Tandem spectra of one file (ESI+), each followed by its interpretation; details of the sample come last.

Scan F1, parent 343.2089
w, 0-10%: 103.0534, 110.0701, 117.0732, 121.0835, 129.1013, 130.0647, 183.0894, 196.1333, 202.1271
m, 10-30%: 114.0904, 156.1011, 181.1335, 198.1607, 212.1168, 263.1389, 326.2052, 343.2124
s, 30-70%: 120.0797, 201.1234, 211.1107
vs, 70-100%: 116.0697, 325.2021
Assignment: Fragments with one fitting formula: 116.0697 C5H10NO2+. Formula candidates: C19H27N4O2+ (score 0.34, explains 94%). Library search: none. RT 3.8 min.

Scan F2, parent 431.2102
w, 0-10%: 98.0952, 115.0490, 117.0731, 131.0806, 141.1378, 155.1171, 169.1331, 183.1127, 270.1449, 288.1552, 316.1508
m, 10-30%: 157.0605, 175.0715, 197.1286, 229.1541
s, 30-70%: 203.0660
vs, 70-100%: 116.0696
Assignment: Ion C18H31N4O8+, likely [M+H]+ of C18H30N4O8; structure open. This scan alone may not settle the call. Confidence 0.90. RT 3.7 min.

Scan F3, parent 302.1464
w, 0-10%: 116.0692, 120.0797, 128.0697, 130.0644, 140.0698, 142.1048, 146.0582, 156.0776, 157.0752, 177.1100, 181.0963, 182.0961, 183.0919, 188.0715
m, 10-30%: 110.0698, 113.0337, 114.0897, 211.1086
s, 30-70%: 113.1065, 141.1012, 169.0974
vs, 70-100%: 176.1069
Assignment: Ion formula probably C16H20N3O3+. This scan alone may not settle the call. Confidence 0.55. RT 3.5 min.
Ranked candidates for C16H19N3O3 [M+H]+: 0.17 prolyltryptophan, O=C(O)C(Cc1c[nH]c2ccccc12)NC(=O)C1CCCN1 | 0.83 not listed

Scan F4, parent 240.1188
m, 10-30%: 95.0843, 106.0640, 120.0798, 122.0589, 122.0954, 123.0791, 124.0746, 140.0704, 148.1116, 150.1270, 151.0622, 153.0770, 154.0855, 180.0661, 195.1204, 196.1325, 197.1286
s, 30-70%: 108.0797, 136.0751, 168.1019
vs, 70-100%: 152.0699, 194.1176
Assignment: Formula candidates: C12H18NO4+ (score 0.27, explains 96%). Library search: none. RT 3.3 min.

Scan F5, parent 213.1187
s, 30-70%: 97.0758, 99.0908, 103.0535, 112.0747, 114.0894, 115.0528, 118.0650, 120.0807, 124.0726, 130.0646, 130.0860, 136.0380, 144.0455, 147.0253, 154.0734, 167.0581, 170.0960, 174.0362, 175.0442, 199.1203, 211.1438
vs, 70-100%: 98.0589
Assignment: Fragments with one fitting formula: 99.0908 C5H11N2+. No formula scored well. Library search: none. RT 3.6 min.

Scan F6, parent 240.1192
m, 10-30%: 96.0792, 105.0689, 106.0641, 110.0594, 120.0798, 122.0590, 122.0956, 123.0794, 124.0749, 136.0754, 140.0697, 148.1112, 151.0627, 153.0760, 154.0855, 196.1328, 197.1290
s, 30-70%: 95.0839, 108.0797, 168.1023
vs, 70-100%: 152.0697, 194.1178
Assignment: Precursor loses C5H8O4 to 108.0797. Formula candidates: C12H18NO4+ (score 0.27, explains 97%). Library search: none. RT 3.3 min.

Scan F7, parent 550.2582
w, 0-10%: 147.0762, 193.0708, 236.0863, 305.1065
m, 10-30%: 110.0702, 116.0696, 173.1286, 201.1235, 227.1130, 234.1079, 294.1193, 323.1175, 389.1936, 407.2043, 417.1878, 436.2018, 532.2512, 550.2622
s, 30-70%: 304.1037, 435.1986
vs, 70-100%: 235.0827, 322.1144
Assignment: Precursor loses H2O to 532.2512. Ion formula probably C24H36N7O8+. This scan alone may not settle the call. Confidence 0.73. RT 3.8 min.

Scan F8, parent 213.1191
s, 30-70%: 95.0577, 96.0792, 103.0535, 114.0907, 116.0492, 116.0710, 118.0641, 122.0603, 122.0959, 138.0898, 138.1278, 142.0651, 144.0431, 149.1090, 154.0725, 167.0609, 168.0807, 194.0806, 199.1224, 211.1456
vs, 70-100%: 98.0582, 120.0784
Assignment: Fragments with one fitting formula: 138.1278 C9H16N+, 116.0710 C5H10NO2+. No formula scored well. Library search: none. RT 3.4 min.

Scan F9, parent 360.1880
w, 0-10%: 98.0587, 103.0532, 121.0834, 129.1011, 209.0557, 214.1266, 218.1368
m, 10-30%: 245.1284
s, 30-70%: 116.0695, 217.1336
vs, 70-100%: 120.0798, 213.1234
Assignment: [M+H]+ of C19H25N3O4; probably Phe-Pro-Pro, NC(Cc1ccccc1)C(=O)N1CCCC1C(=O)N1CCCC1C(=O)O or a near isomer. Class: Polypeptides. Confidence 0.76. RT 3.8 min.
Ranked candidates for C19H25N3O4 [M+H]+: 0.76 Phe-Pro-Pro, NC(Cc1ccccc1)C(=O)N1CCCC1C(=O)N1CCCC1C(=O)O | 0.24 not listed

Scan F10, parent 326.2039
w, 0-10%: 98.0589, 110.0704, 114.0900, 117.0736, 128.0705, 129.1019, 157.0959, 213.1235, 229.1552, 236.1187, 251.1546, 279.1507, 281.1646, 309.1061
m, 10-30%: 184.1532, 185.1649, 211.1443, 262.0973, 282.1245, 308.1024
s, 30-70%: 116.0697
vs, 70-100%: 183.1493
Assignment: Ion C16H28N3O4+, likely [M+H]+ of C16H27N3O4; structure open. This scan alone may not settle the call. Confidence 0.70. RT 3.5 min.

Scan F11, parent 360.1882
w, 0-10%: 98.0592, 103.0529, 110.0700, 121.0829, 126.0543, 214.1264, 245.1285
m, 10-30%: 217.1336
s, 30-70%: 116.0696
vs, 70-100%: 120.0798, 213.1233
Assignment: Peaks explained: 245.1285 C14H17N2O2+, 217.1336 C13H17N2O+, 213.1233 C10H17N2O3+, 116.0696 C5H10NO2+. [M+H]+ of C19H25N3O4; probably Phe-Pro-Pro, NC(Cc1ccccc1)C(=O)N1CCCC1C(=O)N1CCCC1C(=O)O or a near isomer. Class: Polypeptides. Confidence 0.76. RT 3.7 min.
Ranked candidates for C19H25N3O4 [M+H]+: 0.76 Phe-Pro-Pro, NC(Cc1ccccc1)C(=O)N1CCCC1C(=O)N1CCCC1C(=O)O | 0.24 not listed

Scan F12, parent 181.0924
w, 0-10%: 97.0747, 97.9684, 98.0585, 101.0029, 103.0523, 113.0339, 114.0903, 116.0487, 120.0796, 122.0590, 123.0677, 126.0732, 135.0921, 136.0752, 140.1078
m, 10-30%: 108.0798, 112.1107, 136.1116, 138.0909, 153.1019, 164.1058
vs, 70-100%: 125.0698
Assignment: Fragments with one fitting formula: 112.1107 C7H14N+. No formula scored well. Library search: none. RT 3.4 min.

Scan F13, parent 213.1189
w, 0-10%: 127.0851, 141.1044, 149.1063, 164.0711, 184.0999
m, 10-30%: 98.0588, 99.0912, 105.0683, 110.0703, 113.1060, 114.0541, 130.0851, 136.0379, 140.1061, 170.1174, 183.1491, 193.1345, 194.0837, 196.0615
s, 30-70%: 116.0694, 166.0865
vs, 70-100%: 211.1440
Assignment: Fragments with one fitting formula: 116.0694 C5H10NO2+, 113.1060 C6H13N2+, 99.0912 C5H11N2+. No formula scored well. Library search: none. RT 3.6 min.

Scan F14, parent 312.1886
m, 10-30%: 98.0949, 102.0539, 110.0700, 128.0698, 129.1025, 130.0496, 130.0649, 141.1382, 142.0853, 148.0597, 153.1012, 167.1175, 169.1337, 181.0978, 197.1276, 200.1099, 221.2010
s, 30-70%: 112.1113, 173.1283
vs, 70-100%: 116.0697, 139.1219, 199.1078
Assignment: Fragments with one fitting formula: 141.1382 C8H17N2+, 116.0697 C5H10NO2+, 112.1113 C7H14N+, 102.0539 C4H8NO2+, 98.0949 C6H12N+. Formula candidates: C15H26N3O4+ (score 0.31, explains 100%). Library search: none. RT 3.5 min.

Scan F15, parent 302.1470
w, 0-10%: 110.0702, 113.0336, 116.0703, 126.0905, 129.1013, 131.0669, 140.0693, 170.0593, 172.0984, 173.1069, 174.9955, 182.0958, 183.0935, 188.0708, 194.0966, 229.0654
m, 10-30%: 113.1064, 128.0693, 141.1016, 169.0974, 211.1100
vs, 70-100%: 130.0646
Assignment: Ion formula probably C16H20N3O3+. This scan alone may not settle the call. Confidence 0.67. RT 3.4 min.
Ranked candidates for C16H19N3O3 [M+H]+: 0.24 prolyltryptophan, O=C(O)C(Cc1c[nH]c2ccccc12)NC(=O)C1CCCN1 | 0.76 not listed

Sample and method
Sample origin: Photorhabdus or Xenorhabdus
Mass spectrometer: impact
Preparation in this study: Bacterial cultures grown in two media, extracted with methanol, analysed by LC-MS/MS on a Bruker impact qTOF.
Extract: methanol
Material: bacterial culture extract
Method: Bruker impact qTOF LC-MS/MS
Data set: PhotoXeno Thai screen
